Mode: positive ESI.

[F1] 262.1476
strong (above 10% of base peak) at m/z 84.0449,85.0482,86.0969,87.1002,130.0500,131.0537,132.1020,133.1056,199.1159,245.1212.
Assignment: Ion C11H21N2O5+, likely [M+H]+ of C11H20N2O5; structure open. What was isolated is the M+1 isotope of that ion. Confidence 0.75. Retention 106 s.

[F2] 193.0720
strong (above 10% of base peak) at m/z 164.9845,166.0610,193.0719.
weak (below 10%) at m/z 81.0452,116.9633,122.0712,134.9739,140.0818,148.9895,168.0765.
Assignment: Tentative composition C8H9N4O2+. This spectrum alone may not be enough to confirm it. Retention 102 s.

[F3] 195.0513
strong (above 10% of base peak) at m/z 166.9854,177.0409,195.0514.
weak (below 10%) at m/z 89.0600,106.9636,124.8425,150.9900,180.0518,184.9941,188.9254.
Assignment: Tentative composition C7H7N4O3+. This ion alone may not settle the call. Retention 118 s.

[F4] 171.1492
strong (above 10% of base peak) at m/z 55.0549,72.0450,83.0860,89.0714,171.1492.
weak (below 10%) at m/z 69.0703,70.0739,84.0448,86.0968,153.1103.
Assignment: Ion C9H19N2O+, likely [M+H]+ of C9H18N2O; structure open. Confidence 0.90. Retention 97 s.
Candidates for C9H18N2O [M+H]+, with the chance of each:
  3-Cyclohexyl-1,1-dimethylurea, CN(C)C(=O)NC1CCCCC1 (28%)
  something else (72%)
Assigned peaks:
  55.0549 C4H7+
  72.0450 C3H6NO+ (loss of C6H13N)
  83.0860 C6H11+ (loss of C3H8N2O)
  89.0714 C3H9N2O+ (loss of C6H10)
  171.1492 precursor

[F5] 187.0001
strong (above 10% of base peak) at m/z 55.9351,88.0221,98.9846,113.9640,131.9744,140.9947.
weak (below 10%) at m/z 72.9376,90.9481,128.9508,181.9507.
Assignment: [M+H]+ of C3H7O7P, probably 3-phosphoglyceric acid, O=C(O)C(O)COP(=O)(O)O. Likely class: Organooxygen compounds. Confidence 0.74. Retention 125 s.
Candidates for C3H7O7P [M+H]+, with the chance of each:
  3-phosphoglyceric acid, O=C(O)C(O)COP(=O)(O)O (74%)
  2-phosphoglyceric acid, O=C(O)C(CO)OP(=O)(O)O (7%)
  something else (19%)
Assigned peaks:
  98.9846 H4O4P+ (loss of C3H4O3)
  140.9947 C2H6O5P+ (loss of CH2O2)

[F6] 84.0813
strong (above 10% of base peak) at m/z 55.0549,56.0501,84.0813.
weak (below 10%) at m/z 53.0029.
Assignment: Tentative composition C5H10N+. Confidence 0.88. Retention 99 s.
Candidates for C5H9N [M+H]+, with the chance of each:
  2-methyl-1-azabicyclo[1.1.1]pentane, CC1C2CN1C2 (10%)
  1,2,3,6-Tetrahydropyridine, C1=CCNCC1 (7%)
  2-Methylbutyronitrile, CCC(C)C#N (5%)
  something else (78%)
Assigned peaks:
  55.0549 C4H7+ (loss of CH3N)
  56.0501 C3H6N+ (loss of C2H4)
  84.0813 precursor

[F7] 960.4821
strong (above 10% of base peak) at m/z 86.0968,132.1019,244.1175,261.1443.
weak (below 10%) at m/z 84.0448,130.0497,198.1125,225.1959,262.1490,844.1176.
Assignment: Low-mass fragments fit 132.1019 C6H14NO2+, 86.0968 C5H12N+, 84.0448 C4H6NO+. Retention 96 s.

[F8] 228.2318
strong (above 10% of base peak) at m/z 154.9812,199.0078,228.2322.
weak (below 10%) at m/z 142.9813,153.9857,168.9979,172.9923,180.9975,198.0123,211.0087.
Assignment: No annotation. Retention 106 s.

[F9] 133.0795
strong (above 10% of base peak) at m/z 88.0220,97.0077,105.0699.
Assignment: [M+H]+ of C5H12N2S; best candidate, uncertain: Tetramethylthiourea, CN(C)C(=S)N(C)C. Likely class: Thioureas. Confidence 0.53. Retention 148 s.
Candidates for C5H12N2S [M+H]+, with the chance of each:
  Tetramethylthiourea, CN(C)C(=S)N(C)C (53%)
  something else (47%)
Assigned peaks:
  88.0220 C3H6NS+ (loss of C2H7N)

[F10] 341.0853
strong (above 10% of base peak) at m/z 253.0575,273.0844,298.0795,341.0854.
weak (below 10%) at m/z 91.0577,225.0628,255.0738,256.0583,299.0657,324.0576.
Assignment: Neutral losses: HNCO to 298.0795. Tentative formulas, best first: C9H18N4O8P+, score 0.37; C14H14N4NaO5+, score 0.27. Retention 150 s.

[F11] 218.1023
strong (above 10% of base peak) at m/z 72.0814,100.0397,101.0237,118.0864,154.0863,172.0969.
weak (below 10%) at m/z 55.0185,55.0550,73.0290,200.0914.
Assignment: Tentatively 2-(3-carboxypropanoylamino)-3-methylbutanoic acid, CC(C)C(NC(=O)CCC(=O)O)C(=O)O or a related isomer (C9H15NO5, [M+H]+). Likely class: Carboxylic acids and derivatives. Confidence 0.53. Retention 127 s.
Candidates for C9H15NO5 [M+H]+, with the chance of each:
  2-(3-carboxypropanoylamino)-3-methylbutanoic acid, CC(C)C(NC(=O)CCC(=O)O)C(=O)O (42%)
  something else (58%)
Assigned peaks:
  55.0185 C3H3O+
  55.0550 C4H7+
  72.0814 C4H10N+
  73.0290 C3H5O2+
  100.0397 C4H6NO2+
  101.0237 C4H5O3+
  118.0864 C5H12NO2+
  154.0863 C8H12NO2+ (loss of CH2O2 + H2O)
  172.0969 C8H14NO3+ (loss of CH2O2)
  200.0914 C9H14NO4+ (loss of H2O)

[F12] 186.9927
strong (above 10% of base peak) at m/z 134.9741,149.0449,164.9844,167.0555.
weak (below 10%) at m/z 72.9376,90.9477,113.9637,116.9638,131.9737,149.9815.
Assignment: Reads as inorganic or metal-containing ion. Confidence 0.80. Retention 155 s.

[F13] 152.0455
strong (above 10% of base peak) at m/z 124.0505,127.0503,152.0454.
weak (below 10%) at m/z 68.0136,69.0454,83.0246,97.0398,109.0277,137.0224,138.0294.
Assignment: Tentative composition C6H6N3O2+. Retention 149 s.

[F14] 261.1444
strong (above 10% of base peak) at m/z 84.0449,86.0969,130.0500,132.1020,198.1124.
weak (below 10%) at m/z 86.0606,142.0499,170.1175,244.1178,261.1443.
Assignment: Tentatively 2-[[(4S)-4-amino-4-carboxybutanoyl]amino]hexanoic acid, CCCCC(NC(=O)CCC(N)C(=O)O)C(=O)O or a related isomer (C11H20N2O5, [M+H]+). Likely class: Carboxylic acids and derivatives. Confidence 0.51. Retention 116 s.
Candidates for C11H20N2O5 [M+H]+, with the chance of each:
  gamma-Glutamylleucine, CC(C)CC(NC(=O)CCC(N)C(=O)O)C(=O)O (30%)
  gamma-Glu-Ile, CCC(C)C(NC(=O)CCC(N)C(=O)O)C(=O)O (15%)
  2-[[(4S)-4-amino-4-carboxybutanoyl]amino]hexanoic acid, CCCCC(NC(=O)CCC(N)C(=O)O)C(=O)O (8%)
  something else (47%)
Assigned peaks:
  84.0449 C4H6NO+
  86.0969 C5H12N+
  130.0500 C5H8NO3+
  132.1020 C6H14NO2+
  198.1124 C10H16NO3+ (loss of CH5NO2)
  244.1178 C11H18NO5+ (loss of NH3)
  261.1443 precursor

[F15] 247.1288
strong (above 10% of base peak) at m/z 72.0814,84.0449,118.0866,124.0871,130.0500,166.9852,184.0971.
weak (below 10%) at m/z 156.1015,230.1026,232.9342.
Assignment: Ion C10H19N2O5+, likely [M+H]+ of C10H18N2O5; structure open. Likely class: Carboxylic acids and derivatives. Confidence 0.99. Retention 157 s.
Candidates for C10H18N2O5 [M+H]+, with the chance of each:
  gamma-glutamylvaline, CC(C)C(NC(=O)CCC(N)C(=O)O)C(=O)O (28%)
  2-amino-5-[[(1S)-1-carboxybutyl]amino]-5-oxopentanoic acid, CCCC(NC(=O)CCC(N)C(=O)O)C(=O)O (8%)
  H-glu-val-oh, CC(C)C(NC(=O)C(N)CCC(=O)O)C(=O)O (4%)
  something else (60%)
Assigned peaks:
  72.0814 C4H10N+
  84.0449 C4H6NO+
  118.0866 C5H12NO2+
  130.0500 C5H8NO3+
  156.1015 C8H14NO2+ (loss of C2H5NO3)
  184.0971 C9H14NO3+ (loss of CH5NO2)
  230.1026 C10H16NO5+ (loss of NH3)

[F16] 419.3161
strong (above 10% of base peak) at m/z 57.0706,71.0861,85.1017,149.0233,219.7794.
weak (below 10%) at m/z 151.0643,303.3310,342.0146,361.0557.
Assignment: Low-mass fragments fit 149.0233 C8H5O3+, 85.1017 C6H13+. Retention 140 s.

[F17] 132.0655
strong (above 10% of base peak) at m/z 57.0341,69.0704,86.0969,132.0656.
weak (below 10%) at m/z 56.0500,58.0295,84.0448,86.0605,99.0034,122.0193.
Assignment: Tentative composition C5H10NO3+. Some main peaks are unassigned, so the spectrum may be mixed. Retention 91 s.

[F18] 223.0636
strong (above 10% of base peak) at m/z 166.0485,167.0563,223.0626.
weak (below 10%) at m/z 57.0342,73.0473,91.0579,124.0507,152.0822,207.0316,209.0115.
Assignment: Low-mass fragments fit 124.0507 C5H6N3O+. Retention 137 s.

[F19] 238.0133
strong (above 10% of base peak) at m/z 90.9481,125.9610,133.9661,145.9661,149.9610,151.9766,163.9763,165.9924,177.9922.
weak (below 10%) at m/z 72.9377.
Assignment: Reads as inorganic or metal-containing ion. Confidence 0.80. Retention 122 s.

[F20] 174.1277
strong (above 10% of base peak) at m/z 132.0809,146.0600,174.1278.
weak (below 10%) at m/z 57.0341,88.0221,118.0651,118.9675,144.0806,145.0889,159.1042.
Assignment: [M+H]+ of C12H15N, probably 2,2,4-Trimethyl-1,2-dihydroquinoline, CC1=CC(C)(C)Nc2ccccc21. Confidence 0.75. Retention 136 s.
Candidates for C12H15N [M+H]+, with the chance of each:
  2,2,4-Trimethyl-1,2-dihydroquinoline, CC1=CC(C)(C)Nc2ccccc21 (75%)
  something else (25%)
Assigned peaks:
  118.0651 C8H8N+ (loss of C4H8)
  132.0809 C9H10N+ (loss of C3H6)
  144.0806 C10H10N+ (loss of C2H6)
  145.0889 C10H11N+•
  159.1042 C11H13N+•
  174.1278 precursor

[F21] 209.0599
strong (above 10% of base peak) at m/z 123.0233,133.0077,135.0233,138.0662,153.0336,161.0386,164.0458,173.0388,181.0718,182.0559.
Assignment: Neutral losses: 2 H2O to 173.0388. Tentative formulas, best first: C14H9O2+, score 0.93. Retention 100 s.

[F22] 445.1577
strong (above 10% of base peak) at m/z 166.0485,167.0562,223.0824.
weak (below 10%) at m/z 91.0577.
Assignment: Tentative composition C18H21N8O6+. Confidence 0.57. Retention 131 s.
Assigned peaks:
  166.0485 C6H6N4O2+•
  223.0824 C9H11N4O3+

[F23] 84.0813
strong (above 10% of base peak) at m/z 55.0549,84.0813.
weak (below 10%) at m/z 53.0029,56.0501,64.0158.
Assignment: Tentative composition C5H10N+. Confidence 0.88. Retention 152 s.
Candidates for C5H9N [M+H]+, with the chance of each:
  2-methyl-1-azabicyclo[1.1.1]pentane, CC1C2CN1C2 (10%)
  1,2,3,6-Tetrahydropyridine, C1=CCNCC1 (7%)
  2-Methylbutyronitrile, CCC(C)C#N (5%)
  something else (78%)
Assigned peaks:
  55.0549 C4H7+ (loss of CH3N)
  56.0501 C3H6N+ (loss of C2H4)
  84.0813 precursor

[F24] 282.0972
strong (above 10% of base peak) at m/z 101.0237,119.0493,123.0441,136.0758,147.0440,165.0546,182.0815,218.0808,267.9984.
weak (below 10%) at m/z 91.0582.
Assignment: [M+H]+ of C13H15NO6, probably O=C(O)CCC(=O)NC(Cc1ccc(O)cc1)C(=O)O. Likely class: Carboxylic acids and derivatives. Confidence 0.73. Retention 151 s.
Candidates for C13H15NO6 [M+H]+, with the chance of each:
  O=C(O)CCC(=O)NC(Cc1ccc(O)cc1)C(=O)O (73%)
  something else (27%)
Assigned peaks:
  101.0237 C4H5O3+ (piece *C(=O)CCC(=O)O)
  119.0493 C8H7O+
  123.0441 C7H7O2+
  136.0758 C8H10NO+ tyrosine immonium
  147.0440 C9H7O2+
  165.0546 C9H9O3+ (piece *C(Cc1ccc(O)cc1)C(=O)O)
  182.0815 C9H12NO3+ (piece *NC(Cc1ccc(O)cc1)C(=O)O)
  218.0808 C12H12NO3+ (loss of CH2O2 + H2O)

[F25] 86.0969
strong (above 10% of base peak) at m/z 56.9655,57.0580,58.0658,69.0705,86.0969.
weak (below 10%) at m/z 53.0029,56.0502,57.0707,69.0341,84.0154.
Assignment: Neutral losses: NH3 to 69.0705, C2H4 to 58.0658. Retention 92 s.

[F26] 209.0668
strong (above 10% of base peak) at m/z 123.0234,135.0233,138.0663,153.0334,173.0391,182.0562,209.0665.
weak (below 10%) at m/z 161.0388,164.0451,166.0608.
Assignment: Ion C8H9N4O3+, likely [M+H]+ of C8H8N4O3; structure open. Retention 101 s.

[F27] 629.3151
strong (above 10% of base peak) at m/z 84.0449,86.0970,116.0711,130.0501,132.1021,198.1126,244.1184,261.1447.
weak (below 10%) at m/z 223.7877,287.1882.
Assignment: Low-mass fragments fit 132.1021 C6H14NO2+, 130.0501 C5H8NO3+, 116.0711 C5H10NO2+, 86.0970 C5H12N+, 84.0449 C4H6NO+. Retention 97 s.

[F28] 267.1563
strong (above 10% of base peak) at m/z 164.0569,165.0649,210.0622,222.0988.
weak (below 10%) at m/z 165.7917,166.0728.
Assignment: Neutral losses: C2H7N to 222.0988. Low-mass fragments fit 166.0728 C6H8N5O+, 164.0569 C6H6N5O+. Retention 146 s.

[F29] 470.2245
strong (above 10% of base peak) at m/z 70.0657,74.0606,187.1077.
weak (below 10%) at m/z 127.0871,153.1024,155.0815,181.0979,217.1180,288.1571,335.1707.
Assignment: Ion C20H32N5O8+, likely [M+H]+ of C20H31N5O8; structure open. Likely class: Polypeptides. Confidence 0.88. Retention 86 s.
Candidates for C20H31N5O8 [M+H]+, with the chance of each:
  CC(NC(=O)C1CCCN1C(=O)C(NC(=O)C(C)NC(=O)C1CCC(=O)N1)C(C)O)C(=O)O (in silico) (16%)
  something else (84%)
Assigned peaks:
  70.0657 C4H8N+
  74.0606 C3H8NO+
  155.0815 C7H11N2O2+
  187.1077 C8H15N2O3+
  217.1180 C9H17N2O4+
  335.1707 C15H27O8+

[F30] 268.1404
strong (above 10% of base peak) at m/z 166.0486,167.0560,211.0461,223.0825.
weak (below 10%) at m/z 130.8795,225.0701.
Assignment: Neutral losses: C2H7N to 223.0825. Retention 131 s.

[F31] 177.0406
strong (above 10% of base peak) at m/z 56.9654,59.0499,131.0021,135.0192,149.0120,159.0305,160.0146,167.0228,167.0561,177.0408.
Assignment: Tentative composition C7H5N4O2+. This ion alone may not settle the call. Some main peaks are unassigned, so the spectrum may be mixed. Retention 115 s.

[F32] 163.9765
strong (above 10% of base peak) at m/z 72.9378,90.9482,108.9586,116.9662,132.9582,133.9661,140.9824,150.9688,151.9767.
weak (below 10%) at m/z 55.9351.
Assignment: Reads as inorganic or metal-containing ion. Confidence 0.80. Retention 158 s.

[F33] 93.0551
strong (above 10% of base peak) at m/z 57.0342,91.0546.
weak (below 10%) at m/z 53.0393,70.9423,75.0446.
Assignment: Neutral losses: 2 H2O to 57.0342. Retention 156 s.

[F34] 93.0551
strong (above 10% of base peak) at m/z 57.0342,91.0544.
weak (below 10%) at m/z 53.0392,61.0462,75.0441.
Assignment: Neutral losses: 2 H2O to 57.0342. Low-mass fragments fit 75.0441 C3H7O2+. Retention 132 s.

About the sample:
Species: Synechococcus elongatus
Acquired on: Q Exactive HF
Preparation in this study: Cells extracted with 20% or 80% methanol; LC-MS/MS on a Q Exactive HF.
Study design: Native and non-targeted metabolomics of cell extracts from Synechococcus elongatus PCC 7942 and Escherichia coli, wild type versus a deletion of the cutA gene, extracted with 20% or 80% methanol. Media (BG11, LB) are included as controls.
Sample metadata: extract: 20% methanol; genotype: wild type; strain: PCC 7942
Project: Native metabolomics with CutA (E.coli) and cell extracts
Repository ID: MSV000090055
